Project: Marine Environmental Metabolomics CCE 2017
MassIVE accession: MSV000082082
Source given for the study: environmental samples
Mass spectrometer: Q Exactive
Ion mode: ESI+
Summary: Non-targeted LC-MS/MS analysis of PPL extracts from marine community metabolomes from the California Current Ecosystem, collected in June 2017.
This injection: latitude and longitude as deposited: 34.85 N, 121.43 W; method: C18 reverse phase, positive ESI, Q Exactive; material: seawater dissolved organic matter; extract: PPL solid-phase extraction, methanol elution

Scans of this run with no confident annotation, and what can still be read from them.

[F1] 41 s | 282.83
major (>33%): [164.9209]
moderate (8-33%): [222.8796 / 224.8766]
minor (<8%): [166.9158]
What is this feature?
Likely inorganic or metal-containing ion. Confidence 0.80.

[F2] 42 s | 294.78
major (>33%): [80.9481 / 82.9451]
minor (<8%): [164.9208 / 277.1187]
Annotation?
Likely inorganic or metal-containing ion. Confidence 0.80.

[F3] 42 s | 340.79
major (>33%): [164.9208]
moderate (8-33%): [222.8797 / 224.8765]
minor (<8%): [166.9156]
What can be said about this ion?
Likely inorganic or metal-containing ion. Confidence 0.80.

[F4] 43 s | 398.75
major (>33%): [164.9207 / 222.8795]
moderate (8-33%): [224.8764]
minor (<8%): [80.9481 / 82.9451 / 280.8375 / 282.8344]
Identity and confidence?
Likely inorganic or metal-containing ion. Confidence 0.80.

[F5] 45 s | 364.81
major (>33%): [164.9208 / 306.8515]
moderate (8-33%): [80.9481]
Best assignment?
Likely inorganic or metal-containing ion. Confidence 0.80.

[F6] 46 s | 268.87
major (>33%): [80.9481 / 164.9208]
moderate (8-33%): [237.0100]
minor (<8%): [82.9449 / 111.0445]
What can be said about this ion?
Likely inorganic or metal-containing ion. Confidence 0.80.

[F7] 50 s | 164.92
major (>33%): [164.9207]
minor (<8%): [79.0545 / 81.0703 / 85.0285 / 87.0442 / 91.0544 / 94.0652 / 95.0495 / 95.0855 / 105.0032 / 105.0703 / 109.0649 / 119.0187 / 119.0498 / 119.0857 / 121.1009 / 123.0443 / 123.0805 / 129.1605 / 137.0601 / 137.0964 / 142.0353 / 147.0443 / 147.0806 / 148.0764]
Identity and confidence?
Unknown.

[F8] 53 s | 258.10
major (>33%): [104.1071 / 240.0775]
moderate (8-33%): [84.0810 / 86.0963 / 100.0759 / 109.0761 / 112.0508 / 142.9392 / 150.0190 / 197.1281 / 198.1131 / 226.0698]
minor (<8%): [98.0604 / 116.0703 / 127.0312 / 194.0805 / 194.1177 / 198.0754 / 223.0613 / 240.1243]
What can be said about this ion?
Low-mass fragments fit 116.0703 C5H10NO2+, 112.0508 C4H6N3O+, 109.0761 C6H9N2+, 104.1071 C5H14NO+, 100.0759 C5H10NO+, 98.0604 C5H8NO+, 86.0963 C5H12N+, 84.0810 C5H10N+.

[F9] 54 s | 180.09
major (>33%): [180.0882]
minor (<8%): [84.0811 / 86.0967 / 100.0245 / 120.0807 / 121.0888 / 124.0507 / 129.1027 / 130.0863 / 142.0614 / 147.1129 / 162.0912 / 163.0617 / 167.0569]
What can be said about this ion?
Low-mass fragments fit 129.1027 C6H13N2O+, 124.0507 C5H6N3O+, 120.0807 C8H10N+, 86.0967 C5H12N+, 84.0811 C5H10N+.

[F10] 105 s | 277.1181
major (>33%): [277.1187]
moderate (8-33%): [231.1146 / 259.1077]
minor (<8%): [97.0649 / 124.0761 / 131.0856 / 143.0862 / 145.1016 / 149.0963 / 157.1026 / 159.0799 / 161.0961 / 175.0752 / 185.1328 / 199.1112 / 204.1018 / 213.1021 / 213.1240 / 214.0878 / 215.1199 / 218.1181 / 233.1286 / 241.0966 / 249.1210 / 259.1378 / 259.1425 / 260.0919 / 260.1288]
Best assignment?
Low-mass fragments fit 149.0963 C10H13O+, 143.0862 C11H11+, 131.0856 C10H11+, 124.0761 C7H10NO+, 97.0649 C6H9O+.

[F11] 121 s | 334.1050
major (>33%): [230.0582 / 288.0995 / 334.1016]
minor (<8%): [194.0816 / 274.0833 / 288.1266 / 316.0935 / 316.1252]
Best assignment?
No confident match or formula.

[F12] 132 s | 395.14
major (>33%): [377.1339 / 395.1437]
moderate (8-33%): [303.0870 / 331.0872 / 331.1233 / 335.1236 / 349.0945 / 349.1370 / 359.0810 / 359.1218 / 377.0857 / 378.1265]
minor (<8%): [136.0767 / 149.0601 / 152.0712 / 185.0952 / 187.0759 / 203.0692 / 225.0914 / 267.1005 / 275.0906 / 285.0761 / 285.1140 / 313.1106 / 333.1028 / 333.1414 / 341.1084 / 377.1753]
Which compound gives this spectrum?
Low-mass fragments fit 152.0712 C8H10NO2+.

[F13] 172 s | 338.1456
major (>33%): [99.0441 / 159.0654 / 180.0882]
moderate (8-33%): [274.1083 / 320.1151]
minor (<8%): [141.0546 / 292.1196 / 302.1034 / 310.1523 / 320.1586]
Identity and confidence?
Low-mass fragments fit 99.0441 C5H7O2+.

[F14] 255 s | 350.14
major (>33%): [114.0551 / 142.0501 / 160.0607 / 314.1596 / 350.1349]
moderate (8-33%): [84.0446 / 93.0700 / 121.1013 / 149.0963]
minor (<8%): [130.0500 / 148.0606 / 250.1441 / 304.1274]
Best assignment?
Low-mass fragments fit 149.0963 C10H13O+, 142.0501 C6H8NO3+, 130.0500 C5H8NO3+, 121.1013 C9H13+, 114.0551 C5H8NO2+, 93.0700 C7H9+, 84.0446 C4H6NO+.

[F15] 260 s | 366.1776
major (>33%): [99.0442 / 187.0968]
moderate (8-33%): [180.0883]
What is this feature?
Low-mass fragments fit 99.0442 C5H7O2+.

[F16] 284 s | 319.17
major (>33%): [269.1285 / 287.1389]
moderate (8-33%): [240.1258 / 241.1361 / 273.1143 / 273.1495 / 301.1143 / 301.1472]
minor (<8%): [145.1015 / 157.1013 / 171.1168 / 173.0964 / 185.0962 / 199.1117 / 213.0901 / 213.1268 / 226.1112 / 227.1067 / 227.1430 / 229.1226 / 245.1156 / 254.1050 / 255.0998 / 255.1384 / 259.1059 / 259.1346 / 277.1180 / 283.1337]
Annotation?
Low-mass fragments fit 171.1168 C13H15+.

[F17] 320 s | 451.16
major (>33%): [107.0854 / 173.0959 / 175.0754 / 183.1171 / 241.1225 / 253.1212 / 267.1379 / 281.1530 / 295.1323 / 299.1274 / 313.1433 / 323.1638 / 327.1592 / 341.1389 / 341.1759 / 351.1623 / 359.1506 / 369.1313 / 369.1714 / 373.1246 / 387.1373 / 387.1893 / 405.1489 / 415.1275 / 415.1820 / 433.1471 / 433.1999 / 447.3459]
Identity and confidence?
Likely metal adduct ion. Confidence 0.51.

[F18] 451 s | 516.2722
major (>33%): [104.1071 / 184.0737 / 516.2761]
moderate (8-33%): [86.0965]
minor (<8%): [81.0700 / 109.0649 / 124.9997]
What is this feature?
Low-mass fragments fit 109.0649 C7H9O+, 104.1071 C5H14NO+, 86.0965 C5H12N+.

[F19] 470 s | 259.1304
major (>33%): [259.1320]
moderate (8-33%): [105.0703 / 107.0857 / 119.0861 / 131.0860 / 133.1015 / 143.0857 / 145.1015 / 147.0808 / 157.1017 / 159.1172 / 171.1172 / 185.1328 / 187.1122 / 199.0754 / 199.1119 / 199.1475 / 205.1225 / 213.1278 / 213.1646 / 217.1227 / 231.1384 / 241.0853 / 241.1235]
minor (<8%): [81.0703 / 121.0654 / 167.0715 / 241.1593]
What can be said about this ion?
Low-mass fragments fit 159.1172 C12H15+, 131.0860 C10H11+, 121.0654 C8H9O+, 119.0861 C9H11+, 107.0857 C8H11+, 105.0703 C8H9+, 81.0703 C6H9+.
